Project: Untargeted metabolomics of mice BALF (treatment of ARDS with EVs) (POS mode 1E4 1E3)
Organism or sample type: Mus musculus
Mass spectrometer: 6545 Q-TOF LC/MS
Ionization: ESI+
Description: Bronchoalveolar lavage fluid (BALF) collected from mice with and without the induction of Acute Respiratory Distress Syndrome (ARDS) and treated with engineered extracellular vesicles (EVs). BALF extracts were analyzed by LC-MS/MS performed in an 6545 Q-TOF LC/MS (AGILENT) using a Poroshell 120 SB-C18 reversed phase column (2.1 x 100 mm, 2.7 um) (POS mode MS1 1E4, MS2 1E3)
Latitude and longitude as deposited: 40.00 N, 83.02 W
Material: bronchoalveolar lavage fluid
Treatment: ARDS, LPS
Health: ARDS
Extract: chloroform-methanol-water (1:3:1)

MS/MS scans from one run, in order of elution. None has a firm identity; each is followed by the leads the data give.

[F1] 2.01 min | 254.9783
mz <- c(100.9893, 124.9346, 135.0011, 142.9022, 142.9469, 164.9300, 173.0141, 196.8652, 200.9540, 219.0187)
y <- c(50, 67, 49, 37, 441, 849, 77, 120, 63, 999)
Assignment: Likely inorganic or metal-containing ion. Estimated probability 0.80.

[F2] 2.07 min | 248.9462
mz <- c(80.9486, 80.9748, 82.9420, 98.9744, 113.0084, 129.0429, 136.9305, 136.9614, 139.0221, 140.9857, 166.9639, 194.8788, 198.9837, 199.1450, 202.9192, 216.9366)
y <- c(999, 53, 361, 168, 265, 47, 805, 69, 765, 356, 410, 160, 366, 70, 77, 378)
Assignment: Likely inorganic or metal-containing ion. Estimated probability 0.65.

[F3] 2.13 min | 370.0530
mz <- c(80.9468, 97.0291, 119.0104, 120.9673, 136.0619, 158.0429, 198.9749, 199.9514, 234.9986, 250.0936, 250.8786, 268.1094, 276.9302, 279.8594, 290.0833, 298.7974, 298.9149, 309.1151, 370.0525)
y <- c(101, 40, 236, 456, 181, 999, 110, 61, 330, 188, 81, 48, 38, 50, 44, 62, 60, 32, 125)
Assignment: [M+Na]+ of C10H14N5O7P; best candidate, uncertain: adenosine 5'-monophosphate, Nc1ncnc2c1ncn2C1OC(COP(=O)(O)O)C(O)C1O. Class: Purine nucleotides. Estimated probability 0.68.
Fragment ions: 370.0525: precursor; 198.9749: C2H4N2O7P+; 158.0429: C4H9NNaO4+; 136.0619: C5H6N5+; 119.0104: C5H4NaO2+; 97.0291: C5H5O2+
Candidates for C10H14N5O7P [M+Na]+, with the chance of each: 0.68 adenosine 5'-monophosphate, Nc1ncnc2c1ncn2C1OC(COP(=O)(O)O)C(O)C1O; 0.03 3'-AMP, Nc1ncnc2c1ncn2C1OC(CO)C(OP(=O)(O)O)C1O; 0.29 not listed

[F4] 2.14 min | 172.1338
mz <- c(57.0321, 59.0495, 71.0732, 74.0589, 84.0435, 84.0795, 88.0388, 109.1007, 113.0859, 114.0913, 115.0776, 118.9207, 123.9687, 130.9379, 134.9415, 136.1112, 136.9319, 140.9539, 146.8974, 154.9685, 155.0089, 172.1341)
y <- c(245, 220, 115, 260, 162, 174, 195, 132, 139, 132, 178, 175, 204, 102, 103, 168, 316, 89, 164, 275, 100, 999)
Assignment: Composition C9H18NO2+; not identified further.

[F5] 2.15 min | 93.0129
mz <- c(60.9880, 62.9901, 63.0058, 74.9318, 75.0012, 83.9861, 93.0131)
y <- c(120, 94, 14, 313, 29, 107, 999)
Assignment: Likely inorganic or metal-containing ion. Estimated probability 0.80.

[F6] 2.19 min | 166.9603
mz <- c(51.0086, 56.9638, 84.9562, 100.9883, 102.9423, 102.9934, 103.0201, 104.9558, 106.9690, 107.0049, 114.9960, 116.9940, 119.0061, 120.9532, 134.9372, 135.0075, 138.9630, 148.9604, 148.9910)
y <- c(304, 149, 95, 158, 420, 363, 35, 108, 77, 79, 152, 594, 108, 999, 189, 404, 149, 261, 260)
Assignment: Likely inorganic or metal-containing ion. This scan alone may not settle the call. Estimated probability 0.78.

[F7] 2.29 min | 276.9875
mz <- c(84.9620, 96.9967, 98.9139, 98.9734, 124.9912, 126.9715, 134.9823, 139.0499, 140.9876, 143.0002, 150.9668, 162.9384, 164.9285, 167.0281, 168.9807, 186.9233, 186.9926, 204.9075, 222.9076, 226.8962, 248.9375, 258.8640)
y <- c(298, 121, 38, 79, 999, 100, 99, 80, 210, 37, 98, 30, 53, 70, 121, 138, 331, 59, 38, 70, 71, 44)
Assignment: Likely inorganic or metal-containing ion. Estimated probability 0.80.

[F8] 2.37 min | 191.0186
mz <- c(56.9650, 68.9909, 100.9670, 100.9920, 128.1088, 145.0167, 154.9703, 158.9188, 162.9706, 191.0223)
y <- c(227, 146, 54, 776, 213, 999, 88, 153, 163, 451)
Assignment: Composition C5H4N4NaO3+; not identified further. This ion alone may not settle the call. Much of the strong signal is not assigned to this ion.

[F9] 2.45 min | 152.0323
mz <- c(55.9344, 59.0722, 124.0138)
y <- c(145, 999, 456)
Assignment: Best ion formula, uncertain: C5H7NNaO3+.

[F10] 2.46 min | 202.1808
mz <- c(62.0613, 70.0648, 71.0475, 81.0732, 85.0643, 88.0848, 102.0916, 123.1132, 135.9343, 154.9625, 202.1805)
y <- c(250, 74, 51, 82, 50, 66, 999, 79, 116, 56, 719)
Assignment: [M+H]+ of C11H23NO2; best candidate, uncertain: 4-Hydroxy-1-(2-hydroxyethyl)-2,2,6,6-tetramethylpiperidine, CC1(C)CC(O)CC(C)(C)N1CCO. This scan alone may not settle the call. Estimated probability 0.68.
Fragment ions: 202.1805: precursor; 102.0916: C5H12NO+; 85.0643: C5H9O+; 70.0648: C4H8N+
Candidates for C11H23NO2 [M+H]+, with the chance of each: 0.68 4-Hydroxy-1-(2-hydroxyethyl)-2,2,6,6-tetramethylpiperidine, CC1(C)CC(O)CC(C)(C)N1CCO; 0.06 1-(2-hydroxyethyl)-2,2,5,5-tetramethylpiperidin-4-ol, CC1(C)CN(CCO)C(C)(C)CC1O; 0.04 1-(2-hydroxyethyl)-2,2,5,6-tetramethylpiperidin-4-ol, CC1C(O)CC(C)(C)N(CCO)C1C; 0.22 not listed

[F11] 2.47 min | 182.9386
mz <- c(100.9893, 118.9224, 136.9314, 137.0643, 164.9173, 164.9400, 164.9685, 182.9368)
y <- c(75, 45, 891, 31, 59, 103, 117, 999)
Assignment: Likely inorganic or metal-containing ion. Estimated probability 0.80.

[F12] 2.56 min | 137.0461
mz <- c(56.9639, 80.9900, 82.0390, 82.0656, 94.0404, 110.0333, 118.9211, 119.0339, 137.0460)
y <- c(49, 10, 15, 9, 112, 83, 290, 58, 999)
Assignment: Best ion formula, uncertain: C5H5N4O+. This spectrum alone may not be enough to confirm it.

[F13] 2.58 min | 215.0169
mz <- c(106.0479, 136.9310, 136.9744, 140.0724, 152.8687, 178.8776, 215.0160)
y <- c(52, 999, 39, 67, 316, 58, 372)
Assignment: Likely inorganic or metal-containing ion. Estimated probability 0.65.

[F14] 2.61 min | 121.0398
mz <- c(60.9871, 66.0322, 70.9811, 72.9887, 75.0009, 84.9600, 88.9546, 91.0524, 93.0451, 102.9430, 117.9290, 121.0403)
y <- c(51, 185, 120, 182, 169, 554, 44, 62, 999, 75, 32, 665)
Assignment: Composition C6H5N2O+; not identified further.

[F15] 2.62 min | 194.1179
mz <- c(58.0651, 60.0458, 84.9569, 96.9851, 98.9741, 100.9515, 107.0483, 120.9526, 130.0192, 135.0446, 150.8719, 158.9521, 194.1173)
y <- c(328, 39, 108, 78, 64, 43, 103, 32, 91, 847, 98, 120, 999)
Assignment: Composition C11H16NO2+; not identified further. This scan alone may not settle the call. Estimated probability 0.98.
Fragment ions: 194.1173: precursor; 135.0446: C8H7O2+ (C3H9N lost); 58.0651: C3H8N+
Candidates for C11H16NO2 [M]+, with the chance of each: 0.47 (4-carboxyphenyl)methyl-trimethylazanium, C[N+](C)(C)Cc1ccc(C(=O)O)cc1; 0.04 (3-carboxyphenyl)methyl-trimethylazanium, C[N+](C)(C)Cc1cccc(C(=O)O)c1; 0.49 not listed

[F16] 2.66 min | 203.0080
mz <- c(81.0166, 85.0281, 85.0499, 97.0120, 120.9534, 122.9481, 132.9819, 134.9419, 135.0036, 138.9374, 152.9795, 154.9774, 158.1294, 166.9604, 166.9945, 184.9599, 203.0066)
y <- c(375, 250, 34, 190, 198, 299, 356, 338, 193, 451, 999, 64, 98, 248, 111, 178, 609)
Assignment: Likely inorganic or metal-containing ion. Estimated probability 0.65.

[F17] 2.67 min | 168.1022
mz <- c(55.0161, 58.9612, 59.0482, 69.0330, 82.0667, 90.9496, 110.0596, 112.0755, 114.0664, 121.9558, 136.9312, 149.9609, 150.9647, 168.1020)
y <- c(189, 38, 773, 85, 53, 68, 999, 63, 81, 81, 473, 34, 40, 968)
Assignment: Composition C9H14NO2+; not identified further. This scan alone may not settle the call.

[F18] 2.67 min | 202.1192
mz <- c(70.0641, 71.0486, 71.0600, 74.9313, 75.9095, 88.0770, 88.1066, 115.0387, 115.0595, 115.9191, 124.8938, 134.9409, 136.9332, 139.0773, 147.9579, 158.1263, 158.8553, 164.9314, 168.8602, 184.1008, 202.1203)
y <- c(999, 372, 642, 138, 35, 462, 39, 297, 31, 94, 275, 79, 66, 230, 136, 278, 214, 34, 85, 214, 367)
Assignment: Composition C8H16N3O3+; not identified further. This scan alone may not settle the call.

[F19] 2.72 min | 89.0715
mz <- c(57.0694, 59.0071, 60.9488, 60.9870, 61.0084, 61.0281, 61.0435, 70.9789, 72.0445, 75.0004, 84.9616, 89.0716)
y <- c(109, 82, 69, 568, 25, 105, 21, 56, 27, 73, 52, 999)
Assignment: Best ion formula, uncertain: C3H9N2O+. This scan alone may not settle the call.

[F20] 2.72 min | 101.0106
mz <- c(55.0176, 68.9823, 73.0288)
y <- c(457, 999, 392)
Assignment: Likely inorganic or metal-containing ion. Estimated probability 0.80.

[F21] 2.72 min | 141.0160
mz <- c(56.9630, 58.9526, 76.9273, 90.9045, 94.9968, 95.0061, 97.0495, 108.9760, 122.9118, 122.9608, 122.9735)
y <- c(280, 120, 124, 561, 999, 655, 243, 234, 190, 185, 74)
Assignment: Likely inorganic or metal-containing ion. Estimated probability 0.65.

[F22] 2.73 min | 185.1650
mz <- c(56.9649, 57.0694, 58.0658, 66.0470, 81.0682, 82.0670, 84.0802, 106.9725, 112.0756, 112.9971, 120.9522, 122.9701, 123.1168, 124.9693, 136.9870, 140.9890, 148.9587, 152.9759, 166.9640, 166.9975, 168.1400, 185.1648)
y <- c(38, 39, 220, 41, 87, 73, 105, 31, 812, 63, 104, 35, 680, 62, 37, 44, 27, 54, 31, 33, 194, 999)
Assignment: Composition C10H21N2O+; not identified further. This scan alone may not settle the call. Estimated probability 0.98.
Fragment ions: 185.1648: precursor; 123.1168: C9H15+ (CH6N2O lost); 112.0756: C6H10NO+ (C4H11N lost); 84.0802: C5H10N+; 58.0658: C3H8N+; 57.0694: C4H9+
